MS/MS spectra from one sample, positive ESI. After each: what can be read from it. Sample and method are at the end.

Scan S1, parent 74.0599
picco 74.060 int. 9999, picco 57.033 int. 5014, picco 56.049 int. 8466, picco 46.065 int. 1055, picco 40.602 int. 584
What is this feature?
C3H8NO+; most likely C3H7NO as [M+H]+. No structure assigned. Estimated probability 0.89. Elutes at 1008 s. Collision energy 50.
Candidates for C3H7NO [M+H]+, with the chance of each: Aminoacetone, CC(=O)CN, p=39%; Propanamide, CCC(N)=O, p=9%; 2-aminoprop-2-en-1-ol, C=C(N)CO, p=3%; not listed, p=49%
Peaks: 46.065: C2H8N+; 56.049: C3H6N+; 57.033: C3H5O+; 74.060: C3H8NO+ precursor

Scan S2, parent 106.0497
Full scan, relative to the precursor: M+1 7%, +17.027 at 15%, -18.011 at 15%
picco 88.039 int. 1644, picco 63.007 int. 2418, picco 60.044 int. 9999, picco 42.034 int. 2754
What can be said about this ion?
Tentatively SERINE, NC(CO)C(=O)O (C3H7NO3, [M+H]+). Class: Carboxylic acids and derivatives. Estimated probability 0.50. Elutes at 1009 s. Collision energy 50.
Candidates for C3H7NO3 [M+H]+, with the chance of each: SERINE, NC(CO)C(=O)O, p=50%; not listed, p=50%
Peaks: 42.034: C2H4N+; 60.044: C2H6NO+; 88.039: C3H6NO2+

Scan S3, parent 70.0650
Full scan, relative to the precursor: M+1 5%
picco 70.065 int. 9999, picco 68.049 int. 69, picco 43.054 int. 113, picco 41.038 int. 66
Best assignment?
Ion formula C4H8N+; adduct and structure open. Estimated probability 0.99. Elutes at 1009 s. Collision energy 50.
Peaks: 41.038: C3H5+; 43.054: C3H7+; 70.065: C4H8N+ precursor

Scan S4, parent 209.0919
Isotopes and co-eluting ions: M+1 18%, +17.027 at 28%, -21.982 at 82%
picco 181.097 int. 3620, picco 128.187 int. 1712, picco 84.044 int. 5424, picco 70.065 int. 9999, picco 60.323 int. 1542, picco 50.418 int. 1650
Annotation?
Ion formula C10H13N2O3+; adduct and structure open. Class: Carboxylic acids and derivatives. Estimated probability 1.00. Elutes at 1010 s. Collision energy 50.
Candidates, with the chance of each: 1,7-diazatricyclo[7.3.0.03,7]dodecane-2,6,8-trione, O=C1C2CCC(=O)N2C(=O)C2CCCN12 as [M+H]+, p=21%; Cyclo(Pro-Glu), O=C(O)CCC1NC(=O)C2CCCN2C1=O as [M+H-H2O]+, p=10%; PyroGlu-Pro, O=C1CCC(C(=O)N2CCCC2C(=O)O)N1 as [M+H-H2O]+, p=6%; not listed, p=63%
Peaks: 70.065: C4H8N+; 84.044: C4H6NO+; 181.097: C9H13N2O2+

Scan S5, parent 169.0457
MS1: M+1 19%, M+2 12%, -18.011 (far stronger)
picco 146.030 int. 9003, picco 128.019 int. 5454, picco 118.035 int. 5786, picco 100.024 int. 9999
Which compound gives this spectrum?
Likely magnesium adduct ion: MgC5H9N2O3+. Estimated probability 0.91. Elutes at 1010 s. Collision energy 50.

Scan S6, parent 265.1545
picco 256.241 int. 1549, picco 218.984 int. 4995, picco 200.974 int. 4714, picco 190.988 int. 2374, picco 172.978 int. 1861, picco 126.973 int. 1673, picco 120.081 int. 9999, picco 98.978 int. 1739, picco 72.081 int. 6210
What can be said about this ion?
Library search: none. No formula scored well. Fragments with one fitting formula: 120.081 C8H10N+, 72.081 C4H10N+. The spectrum may be mixed. Elutes at 1011 s. Collision energy 50.

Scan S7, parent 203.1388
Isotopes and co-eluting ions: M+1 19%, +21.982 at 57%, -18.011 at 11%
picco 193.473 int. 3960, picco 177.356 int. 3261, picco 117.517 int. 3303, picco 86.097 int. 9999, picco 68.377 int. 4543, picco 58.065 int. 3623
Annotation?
Ion formula C9H19N2O3+; adduct and structure open. A better scan would help confirm this. Some main peaks are unassigned, so the spectrum may be mixed. Elutes at 1011 s. Collision energy 50.

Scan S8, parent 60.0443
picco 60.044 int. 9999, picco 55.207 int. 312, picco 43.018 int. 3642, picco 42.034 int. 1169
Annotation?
[M+H]+ of C2H5NO; a weak lead is Acetamide, CC(N)=O or something close to it. Class: Carboximidic acids and derivatives. Estimated probability 0.52. Elutes at 1012 s. Collision energy 50.
Candidates for C2H5NO [M+H]+, with the chance of each: Acetamide, CC(N)=O, p=48%; not listed, p=52%
Peaks: 42.034: C2H4N+; 43.018: C2H3O+; 60.044: C2H6NO+ precursor

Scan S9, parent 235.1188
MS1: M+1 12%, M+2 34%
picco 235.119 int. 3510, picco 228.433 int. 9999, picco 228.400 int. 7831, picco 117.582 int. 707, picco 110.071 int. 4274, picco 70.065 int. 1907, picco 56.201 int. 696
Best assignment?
Ion formula C11H15N4O2+; adduct and structure open. Some main peaks are unassigned, so the spectrum may be mixed. Elutes at 1013 s. Collision energy 50.

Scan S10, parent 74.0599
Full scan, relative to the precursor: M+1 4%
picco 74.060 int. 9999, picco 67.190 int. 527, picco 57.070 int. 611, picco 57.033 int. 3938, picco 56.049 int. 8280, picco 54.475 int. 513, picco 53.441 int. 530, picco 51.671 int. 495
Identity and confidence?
C3H8NO+; most likely C3H7NO as [M+H]+. No structure assigned. Estimated probability 0.92. Elutes at 1013 s. Collision energy 50.
Candidates for C3H7NO [M+H]+, with the chance of each: Aminoacetone, CC(=O)CN, p=46%; not listed, p=54%
Peaks: 56.049: C3H6N+; 57.033: C3H5O+; 74.060: C3H8NO+ precursor

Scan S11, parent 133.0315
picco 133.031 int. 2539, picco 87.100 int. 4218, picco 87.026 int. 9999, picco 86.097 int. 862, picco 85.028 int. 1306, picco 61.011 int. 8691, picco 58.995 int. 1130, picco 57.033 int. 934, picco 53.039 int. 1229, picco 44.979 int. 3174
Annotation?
C5H9O2S+; most likely C5H8O2S as [M+H]+. No structure assigned. Estimated probability 0.73. The spectrum may be mixed. Elutes at 1013 s. Collision energy 50.
Candidates for C5H8O2S [M+H]+, with the chance of each: 3-methylsulfanyloxolan-2-one, CSC1CCOC1=O, p=19%; not listed, p=81%
Peaks: 44.979: CHS+; 53.039: C4H5+; 57.033: C3H5O+; 58.995: C2H3S+; 61.011: C2H5S+; 85.028: C4H5O2+; 87.026: C4H7S+; 133.031: C5H9O2S+ precursor

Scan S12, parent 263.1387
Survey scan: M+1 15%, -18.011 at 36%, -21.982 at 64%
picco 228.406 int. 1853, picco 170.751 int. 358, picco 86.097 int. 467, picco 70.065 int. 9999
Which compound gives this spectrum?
C14H19N2O3+; most likely C14H18N2O3 as [M+H]+. No structure assigned. Estimated probability 0.90. Elutes at 1013 s. Collision energy 50.
Candidates for C14H18N2O3 [M+H]+, with the chance of each: Prolylyphenylalanine, O=C(O)C(Cc1ccccc1)NC(=O)C1CCCN1, p=30%; not listed, p=70%
Peaks: 70.065: C4H8N+; 86.097: C5H12N+

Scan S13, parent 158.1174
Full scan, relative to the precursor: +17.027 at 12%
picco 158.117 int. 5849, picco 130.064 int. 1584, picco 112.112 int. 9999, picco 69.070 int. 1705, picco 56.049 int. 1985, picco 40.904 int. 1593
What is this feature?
C8H16NO2+; most likely C8H15NO2 as [M+H]+. No structure assigned. Class: Carboxylic acids and derivatives. Estimated probability 0.84. Elutes at 1013 s. Collision energy 50.
Peaks: 56.049: C3H6N+; 69.070: C5H9+; 112.112: C7H14N+; 158.117: C8H16NO2+ precursor

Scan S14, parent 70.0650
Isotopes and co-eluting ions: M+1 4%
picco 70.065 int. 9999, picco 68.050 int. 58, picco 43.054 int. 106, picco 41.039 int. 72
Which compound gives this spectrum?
Ion formula C4H8N+; adduct and structure open. Estimated probability 0.99. Elutes at 1014 s. Collision energy 50.
Peaks: 41.039: C3H5+; 43.054: C3H7+; 70.065: C4H8N+ precursor

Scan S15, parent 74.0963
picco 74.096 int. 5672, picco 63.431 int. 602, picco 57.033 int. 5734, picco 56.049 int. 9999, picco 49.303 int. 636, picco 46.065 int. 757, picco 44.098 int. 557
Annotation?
Ion formula probably C4H12N+. The spectrum may be mixed. Elutes at 1014 s. Collision energy 50.

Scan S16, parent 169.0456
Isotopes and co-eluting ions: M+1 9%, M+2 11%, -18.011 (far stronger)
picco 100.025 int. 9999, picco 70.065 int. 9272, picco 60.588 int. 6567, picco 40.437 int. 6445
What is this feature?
Likely magnesium adduct ion: MgC5H9N2O3+. A better scan would help confirm this. Estimated probability 0.89. Elutes at 1016 s. Collision energy 50.

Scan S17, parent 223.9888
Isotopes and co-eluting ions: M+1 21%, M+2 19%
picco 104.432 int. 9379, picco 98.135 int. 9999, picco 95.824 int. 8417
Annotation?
Reads as inorganic or metal-containing ion. A better scan would help confirm this. Estimated probability 0.78. Elutes at 1016 s. Collision energy 50.

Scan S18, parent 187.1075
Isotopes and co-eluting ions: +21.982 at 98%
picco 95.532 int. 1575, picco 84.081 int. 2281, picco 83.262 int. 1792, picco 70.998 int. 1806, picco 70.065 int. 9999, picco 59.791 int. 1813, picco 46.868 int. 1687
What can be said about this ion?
C8H15N2O3+; most likely C8H14N2O3 as [M+H]+. No structure assigned. Class: Carboxylic acids and derivatives. Estimated probability 0.85. Elutes at 1016 s. Collision energy 50.
Candidates for C8H14N2O3 [M+H]+, with the chance of each: Alanyl-proline, CC(N)C(=O)N1CCCC1C(=O)O, p=23%; H-pro-ala-oh, CC(NC(=O)C1CCCN1)C(=O)O, p=3%; not listed, p=74%
Peaks: 70.065: C4H8N+; 84.081: C5H10N+

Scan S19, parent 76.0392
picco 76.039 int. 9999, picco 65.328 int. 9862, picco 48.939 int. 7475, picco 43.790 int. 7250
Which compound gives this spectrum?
Ion formula probably C2H6NO2+. A better scan would help confirm this. Some main peaks are unassigned, so the spectrum may be mixed. Elutes at 1017 s. Collision energy 50.

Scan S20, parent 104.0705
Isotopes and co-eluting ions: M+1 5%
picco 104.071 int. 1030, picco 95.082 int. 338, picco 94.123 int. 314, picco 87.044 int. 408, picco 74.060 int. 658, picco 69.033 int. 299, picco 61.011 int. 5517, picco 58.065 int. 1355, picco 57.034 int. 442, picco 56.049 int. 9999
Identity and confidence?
C4H10NO2+; most likely C4H9NO2 as [M+H]+. No structure assigned. Estimated probability 0.86. Elutes at 1018 s. Collision energy 50.
Candidates for C4H9NO2 [M+H]+, with the chance of each: (3-aminooxetan-3-yl)methanol, NC1(CO)COC1, p=11%; not listed, p=89%
Peaks: 56.049: C3H6N+; 57.034: C3H5O+; 58.065: C3H8N+; 74.060: C3H8NO+; 87.044: C4H7O2+; 104.071: C4H10NO2+ precursor

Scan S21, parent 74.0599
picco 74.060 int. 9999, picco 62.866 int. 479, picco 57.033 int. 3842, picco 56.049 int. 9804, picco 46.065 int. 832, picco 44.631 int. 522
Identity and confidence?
C3H8NO+; most likely C3H7NO as [M+H]+. No structure assigned. Estimated probability 0.89. Elutes at 1018 s. Collision energy 50.
Candidates for C3H7NO [M+H]+, with the chance of each: Aminoacetone, CC(=O)CN, p=39%; Propanamide, CCC(N)=O, p=9%; 2-aminoprop-2-en-1-ol, C=C(N)CO, p=3%; not listed, p=49%
Peaks: 46.065: C2H8N+; 56.049: C3H6N+; 57.033: C3H5O+; 74.060: C3H8NO+ precursor

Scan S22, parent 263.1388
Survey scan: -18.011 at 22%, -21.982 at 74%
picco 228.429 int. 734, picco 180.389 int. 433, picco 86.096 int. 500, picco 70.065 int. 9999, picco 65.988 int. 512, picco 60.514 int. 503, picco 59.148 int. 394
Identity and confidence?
Ion formula probably C14H19N2O3+. Estimated probability 0.65. Elutes at 1018 s. Collision energy 50.
Peaks: 70.065: C4H8N+; 86.096: C5H12N+

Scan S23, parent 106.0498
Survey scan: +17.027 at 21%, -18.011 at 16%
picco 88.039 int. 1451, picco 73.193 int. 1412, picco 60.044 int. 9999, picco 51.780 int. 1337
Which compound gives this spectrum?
C3H8NO3+; most likely C3H7NO3 as [M+H]+. No structure assigned. Class: Carboxylic acids and derivatives. Estimated probability 1.00. Elutes at 1018 s. Collision energy 50.
Candidates for C3H7NO3 [M+H]+, with the chance of each: SERINE, NC(CO)C(=O)O, p=46%; not listed, p=54%
Peaks: 60.044: C2H6NO+; 88.039: C3H6NO2+

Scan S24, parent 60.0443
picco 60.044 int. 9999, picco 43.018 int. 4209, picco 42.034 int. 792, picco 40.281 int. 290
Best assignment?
[M+H]+ of C2H5NO; a weak lead is Acetamide, CC(N)=O or something close to it. Class: Carboximidic acids and derivatives. Estimated probability 0.52. Elutes at 1018 s. Collision energy 50.
Candidates for C2H5NO [M+H]+, with the chance of each: Acetamide, CC(N)=O, p=48%; not listed, p=52%
Peaks: 42.034: C2H4N+; 43.018: C2H3O+; 60.044: C2H6NO+ precursor

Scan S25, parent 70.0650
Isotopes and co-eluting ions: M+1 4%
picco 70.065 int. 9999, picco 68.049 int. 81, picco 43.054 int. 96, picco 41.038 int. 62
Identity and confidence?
Ion formula C4H8N+; adduct and structure open. Estimated probability 0.99. Elutes at 1018 s. Collision energy 50.
Peaks: 41.038: C3H5+; 43.054: C3H7+; 70.065: C4H8N+ precursor

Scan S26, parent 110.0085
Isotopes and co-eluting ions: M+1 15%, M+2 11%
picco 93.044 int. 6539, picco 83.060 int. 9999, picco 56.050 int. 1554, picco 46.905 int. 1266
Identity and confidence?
Likely magnesium adduct ion: MgC3H4NO2+. A better scan would help confirm this. Estimated probability 0.79. Elutes at 1019 s. Collision energy 50.

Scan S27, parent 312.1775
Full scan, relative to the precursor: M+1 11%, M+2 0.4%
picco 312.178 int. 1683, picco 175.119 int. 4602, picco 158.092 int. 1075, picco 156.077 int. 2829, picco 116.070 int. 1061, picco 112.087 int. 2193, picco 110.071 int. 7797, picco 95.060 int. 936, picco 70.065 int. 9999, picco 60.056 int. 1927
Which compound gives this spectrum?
[M+H]+ of C12H21N7O3; a weak lead is arginylhistidine, N=C(N)NCCCC(N)C(=O)NC(Cc1cnc[nH]1)C(=O)O or something close to it. Class: Carboxylic acids and derivatives. Estimated probability 0.51. Elutes at 1019 s. Collision energy 50.
Candidates for C12H21N7O3 [M+H]+, with the chance of each: arginylhistidine, N=C(N)NCCCC(N)C(=O)NC(Cc1cnc[nH]1)C(=O)O, p=32%; histidylarginine, NC(N)=NCCCC(NC(=O)C(N)Cc1cnc[nH]1)C(=O)O, p=5%; not listed, p=63%
Peaks: 70.065: C4H8N+; 95.060: C5H7N2+; 110.071: C5H8N3+; 112.087: C5H10N3+; 116.070: C5H10NO2+; 156.077: C6H10N3O2+; 158.092: C6H12N3O2+; 175.119: C6H15N4O2+; 312.178: C12H22N7O3+ precursor

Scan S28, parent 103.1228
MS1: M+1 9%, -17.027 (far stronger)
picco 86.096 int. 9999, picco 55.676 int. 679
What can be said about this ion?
[M+H]+ of C5H14N2, probably Cadaverine, NCCCCCN. Class: Organonitrogen compounds. A better scan would help confirm this. Estimated probability 0.85. Elutes at 1020 s. Collision energy 50.
Candidates for C5H14N2 [M+H]+, with the chance of each: Cadaverine, NCCCCCN, p=85%; not listed, p=15%
Peaks: 86.096: C5H12N+

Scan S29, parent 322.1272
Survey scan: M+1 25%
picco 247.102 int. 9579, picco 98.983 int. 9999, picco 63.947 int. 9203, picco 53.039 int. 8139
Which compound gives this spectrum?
Ion formula C12H21KN5O3+; adduct and structure open. Another ion of the same compound would help confirm this. Elutes at 1020 s. Collision energy 50.

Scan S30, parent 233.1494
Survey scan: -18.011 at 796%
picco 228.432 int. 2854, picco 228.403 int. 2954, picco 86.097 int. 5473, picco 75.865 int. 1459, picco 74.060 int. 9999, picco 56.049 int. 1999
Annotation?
C10H21N2O4+; most likely C10H20N2O4 as [M+H]+. No structure assigned. Class: Carboxylic acids and derivatives. Estimated probability 0.99. Elutes at 1020 s. Collision energy 50.
Candidates for C10H20N2O4 [M+H]+, with the chance of each: Threonylleucine, CC(C)CC(NC(=O)C(N)C(C)O)C(=O)O, p=11%; Thr-Ile, CCC(C)C(NC(=O)C(N)C(C)O)C(=O)O, p=5%; not listed, p=84%
Peaks: 56.049: C3H6N+; 74.060: C3H8NO+; 86.097: C5H12N+

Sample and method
Sample origin: Escherichia coli
MS platform: Thermo Orbitrap Exploris 240
Strain: clinical isolate
Treatment: untreated growth control
Material: culture supernatant
Time: 2 h
Project: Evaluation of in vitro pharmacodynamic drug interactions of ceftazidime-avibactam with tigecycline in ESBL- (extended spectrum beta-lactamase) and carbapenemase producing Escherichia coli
